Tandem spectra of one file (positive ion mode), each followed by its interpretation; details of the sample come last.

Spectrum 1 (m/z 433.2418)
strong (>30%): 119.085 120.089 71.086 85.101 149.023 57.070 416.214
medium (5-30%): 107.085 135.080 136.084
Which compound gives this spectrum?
Precursor loses NH3 to 416.214. Low-mass fragments fit 135.080 C9H11O+, 119.085 C9H11+, 107.085 C8H11+, 85.101 C6H13+, 71.086 C5H11+, 57.070 C4H9+. Ranked ion formulas (unconfirmed): C20H34N4NaO5+ 0.27. RT 6.7 min.

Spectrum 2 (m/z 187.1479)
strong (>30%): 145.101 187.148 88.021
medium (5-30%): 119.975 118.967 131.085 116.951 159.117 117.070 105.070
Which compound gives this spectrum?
Best ion formula, uncertain: C14H19+. (p = 0.76). RT 8.6 min.
Fragment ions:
  187.148 precursor
  159.117 C12H15+ (loss of C2H4)
  145.101 C11H13+ (loss of C3H6)
  131.085 C10H11+ (loss of C4H8)
  117.070 C9H9+ (loss of C5H10)
  105.070 C8H9+ (loss of C6H10)

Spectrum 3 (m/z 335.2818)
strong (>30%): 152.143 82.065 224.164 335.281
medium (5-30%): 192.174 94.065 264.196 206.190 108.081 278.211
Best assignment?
Low-mass fragments fit 152.143 C10H18N+, 108.081 C7H10N+, 94.065 C6H8N+, 82.065 C5H8N+. RT 8.7 min.

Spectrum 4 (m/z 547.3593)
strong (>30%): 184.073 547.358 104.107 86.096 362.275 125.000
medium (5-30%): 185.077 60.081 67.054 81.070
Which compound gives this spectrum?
A weak lead: LPC 20:3, C28H52NO7P, [M+H]+. The selected precursor is its M+1 isotope peak. (p = 0.68). RT 7.6 min.

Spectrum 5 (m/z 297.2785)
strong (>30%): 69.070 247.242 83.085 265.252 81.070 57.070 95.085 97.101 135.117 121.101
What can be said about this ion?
A weak lead: FA 18:1 methyl ester, C19H36O2, [M+H]+. (p = 0.65). RT 9.8 min.
Fragment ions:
  265.252 C18H33O+ (loss of CH4O)
  247.242 C18H31+ (loss of CH6O2)
  135.117 C10H15+ (loss of C9H22O2)
  121.101 C9H13+ (loss of C10H24O2)
  97.101 C7H13+
  95.085 C7H11+
  83.085 C6H11+
  81.070 C6H9+
  69.070 C5H9+
  57.070 C4H9+

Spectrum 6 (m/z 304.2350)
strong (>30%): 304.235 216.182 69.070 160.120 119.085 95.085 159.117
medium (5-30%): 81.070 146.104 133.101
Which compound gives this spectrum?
Low-mass fragments fit 95.085 C7H11+, 81.070 C6H9+, 69.070 C5H9+. RT 8.6 min.

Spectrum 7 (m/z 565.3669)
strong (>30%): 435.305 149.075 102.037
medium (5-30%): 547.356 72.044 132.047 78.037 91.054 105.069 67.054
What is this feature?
Ion C31H53N2O5S+, likely [M+H]+ of C31H52N2O5S; structure open. (p = 0.95). RT 8.4 min.
Possible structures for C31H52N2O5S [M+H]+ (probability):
  15% CCCCCC=CCC=CCC=CCC=CCCCC(=O)SCCNC(=O)CCNC(=O)C(O)C(C)(C)CO (in silico)
  85% other
Fragment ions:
  547.356 C31H51N2O4S+ (loss of H2O)
  149.075 C5H13N2OS+
  132.047 C5H10NOS+
  105.069 C8H9+
  102.037 C4H8NS+
  91.054 C7H7+
  78.037 C2H8NS+
  72.044 C3H6NO+
  67.054 C5H7+

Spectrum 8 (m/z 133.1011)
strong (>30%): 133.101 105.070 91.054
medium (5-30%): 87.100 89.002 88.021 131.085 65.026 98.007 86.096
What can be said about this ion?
Best ion formula, uncertain: C10H13+. May be an in-source fragment. (p = 0.87). RT 8.6 min.
Fragment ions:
  133.101 precursor
  105.070 C8H9+ (loss of C2H4)
  91.054 C7H7+ (loss of C3H6)

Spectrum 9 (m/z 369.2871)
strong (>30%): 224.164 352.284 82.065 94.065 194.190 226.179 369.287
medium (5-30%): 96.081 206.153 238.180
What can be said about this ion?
Low-mass fragments fit 96.081 C6H10N+, 94.065 C6H8N+, 82.065 C5H8N+. RT 9.0 min.

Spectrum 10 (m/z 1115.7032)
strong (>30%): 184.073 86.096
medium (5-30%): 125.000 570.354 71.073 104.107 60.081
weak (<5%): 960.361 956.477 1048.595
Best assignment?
Low-mass fragments fit 104.107 C5H14NO+, 86.096 C5H12N+, 60.081 C3H10N+. RT 7.5 min.

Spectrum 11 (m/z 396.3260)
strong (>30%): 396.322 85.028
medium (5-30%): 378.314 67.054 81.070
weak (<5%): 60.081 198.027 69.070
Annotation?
Precursor loses H2O to 378.314. Low-mass fragments fit 85.028 C4H5O2+, 81.070 C6H9+, 69.070 C5H9+, 67.054 C5H7+, 60.081 C3H10N+. RT 6.9 min.

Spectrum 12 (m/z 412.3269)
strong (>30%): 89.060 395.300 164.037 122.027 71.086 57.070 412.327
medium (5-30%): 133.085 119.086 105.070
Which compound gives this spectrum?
Precursor loses NH3 to 395.300. Low-mass fragments fit 133.085 C6H13O3+, 119.086 C9H11+, 105.070 C8H9+, 89.060 C4H9O2+, 71.086 C5H11+, 57.070 C4H9+. RT 6.9 min.

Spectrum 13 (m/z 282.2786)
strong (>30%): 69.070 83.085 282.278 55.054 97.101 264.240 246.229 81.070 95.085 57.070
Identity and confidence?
Best ion formula, uncertain: C18H36NO+. (p = 0.88). RT 8.7 min.
Fragment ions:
  282.278 precursor
  97.101 C7H13+ (loss of C11H23NO)
  95.085 C7H11+ (loss of C11H25NO)
  83.085 C6H11+ (loss of C12H25NO)
  81.070 C6H9+
  69.070 C5H9+
  57.070 C4H9+
  55.054 C4H7+

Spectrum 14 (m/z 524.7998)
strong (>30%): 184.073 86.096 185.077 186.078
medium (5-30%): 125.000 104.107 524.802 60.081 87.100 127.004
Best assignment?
Low-mass fragments fit 104.107 C5H14NO+, 86.096 C5H12N+, 60.081 C3H10N+. RT 7.6 min.

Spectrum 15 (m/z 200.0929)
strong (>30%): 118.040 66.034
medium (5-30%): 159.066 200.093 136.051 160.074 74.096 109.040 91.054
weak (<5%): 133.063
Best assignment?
Ion C10H10N5+, likely [M+H]+ of C10H9N5; structure open. (p = 0.90). RT 9.4 min.
Fragment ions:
  200.093 precursor
  160.074 C8H8N4+•
  159.066 C8H7N4+ (loss of C2H3N)
  118.040 C6H4N3+ (loss of C4H6N2)
  91.054 C7H7+ (loss of C3H3N5)
  66.034 C4H4N+ (loss of C6H6N4)

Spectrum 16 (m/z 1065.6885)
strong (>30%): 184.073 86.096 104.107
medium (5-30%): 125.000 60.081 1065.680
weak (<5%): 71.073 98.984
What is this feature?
Probably LPC 18:1, C26H52NO7P, as [2M+Na]+. This ion alone may not settle the call. (p = 0.87). RT 7.6 min.
Fragment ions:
  1065.680 precursor
  104.107 C5H14NO+
  86.096 C5H12N+
  60.081 C3H10N+

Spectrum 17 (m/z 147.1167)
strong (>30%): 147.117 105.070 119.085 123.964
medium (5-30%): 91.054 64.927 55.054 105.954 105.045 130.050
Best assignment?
Best ion formula, uncertain: C11H15+. (p = 0.89). RT 8.6 min.
Fragment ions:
  147.117 precursor
  119.085 C9H11+ (loss of C2H4)
  105.070 C8H9+ (loss of C3H6)
  91.054 C7H7+ (loss of C4H8)
  55.054 C4H7+ (loss of C7H8)

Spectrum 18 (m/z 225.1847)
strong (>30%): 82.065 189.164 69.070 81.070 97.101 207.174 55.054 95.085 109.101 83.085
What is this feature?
Ion formula C14H25O2+; adduct and structure open. (p = 1.00). RT 8.7 min.
Fragment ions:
  207.174 C14H23O+ (loss of H2O)
  189.164 C14H21+ (loss of 2 H2O)
  109.101 C8H13+ (loss of C6H12O2)
  97.101 C7H13+ (loss of C7H12O2)
  95.085 C7H11+ (loss of C7H14O2)
  83.085 C6H11+ (loss of C8H14O2)
  81.070 C6H9+ (loss of C8H16O2)
  69.070 C5H9+ (loss of C9H16O2)
  55.054 C4H7+ (loss of C10H18O2)

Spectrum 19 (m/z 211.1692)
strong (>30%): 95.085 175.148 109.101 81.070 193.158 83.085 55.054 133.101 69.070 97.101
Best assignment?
Probably FA 13:1;O, C13H24O3, as [M+H-H2O]+. (p = 0.74). RT 8.7 min.
Fragment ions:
  193.158 C13H21O+ (loss of H2O)
  175.148 C13H19+ (loss of 2 H2O)
  133.101 C10H13+ (loss of C3H10O2)
  109.101 C8H13+ (loss of C5H10O2)
  97.101 C7H13+ (loss of C6H10O2)
  95.085 C7H11+ (loss of C6H12O2)
  83.085 C6H11+ (loss of C7H12O2)
  81.070 C6H9+ (loss of C7H14O2)
  69.070 C5H9+ (loss of C8H14O2)
  55.054 C4H7+ (loss of C9H16O2)

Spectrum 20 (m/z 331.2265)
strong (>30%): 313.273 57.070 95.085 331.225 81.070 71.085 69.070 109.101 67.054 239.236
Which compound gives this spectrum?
Ion formula C21H31O3+; adduct and structure open. (p = 1.00). RT 8.6 min.
Possible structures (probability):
  15% CC(=O)C1(O)CCC2C3CCC4CC(O)CCC4(C)C3C(=O)CC21C as [M+H-H2O]+
  5% CC(=O)C1CCC2(O)C3CC=C4CC(O)CCC4(C)C3CC(O)C12C as [M+H-H2O]+
  4% CC12CCC(O)CC1CCC1C2C(O)CC2(C)C1CCC2(O)C(=O)CO as [M+H-2H2O]+
  76% other
Fragment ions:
  331.225 precursor
  109.101 C8H13+
  95.085 C7H11+
  81.070 C6H9+
  71.085 C5H11+
  69.070 C5H9+
  67.054 C5H7+
  57.070 C4H9+

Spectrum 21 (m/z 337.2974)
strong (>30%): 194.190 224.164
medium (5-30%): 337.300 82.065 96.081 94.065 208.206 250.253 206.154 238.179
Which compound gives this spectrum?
Low-mass fragments fit 96.081 C6H10N+, 94.065 C6H8N+, 82.065 C5H8N+. RT 9.0 min.

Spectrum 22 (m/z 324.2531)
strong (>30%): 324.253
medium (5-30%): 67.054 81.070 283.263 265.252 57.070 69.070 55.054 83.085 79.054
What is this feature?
Ion formula C19H34NO3+; adduct and structure open. This scan alone may not settle the call. (p = 0.95). RT 9.3 min.
Fragment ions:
  324.253 precursor
  265.252 C18H33O+ (loss of CHNO2)
  83.085 C6H11+
  81.070 C6H9+
  79.054 C6H7+
  69.070 C5H9+
  67.054 C5H7+
  57.070 C4H9+
  55.054 C4H7+

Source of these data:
Species: Mus musculus
Acquired on: Q Exactive
Project: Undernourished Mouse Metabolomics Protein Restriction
